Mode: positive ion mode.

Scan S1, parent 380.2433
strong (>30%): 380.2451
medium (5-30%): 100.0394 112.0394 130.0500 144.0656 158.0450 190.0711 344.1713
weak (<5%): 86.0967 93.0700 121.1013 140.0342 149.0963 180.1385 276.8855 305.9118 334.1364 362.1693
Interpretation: By mass alone: 158.0450 C6H8NO4+, 149.0963 C10H13O+, 144.0656 C6H10NO3+, 140.0342 C6H6NO3+, 130.0500 C5H8NO3+, 121.1013 C9H13+, 112.0394 C5H6NO2+, 100.0394 C4H6NO2+, 93.0700 C7H9+, 86.0967 C5H12N+. Retention time: 4.5 min.

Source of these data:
Source given for the study: environmental samples
MS platform: Q Exactive
Material: seawater dissolved organic matter
Latitude and longitude as deposited: 34.85 N, 121.55 W
Method: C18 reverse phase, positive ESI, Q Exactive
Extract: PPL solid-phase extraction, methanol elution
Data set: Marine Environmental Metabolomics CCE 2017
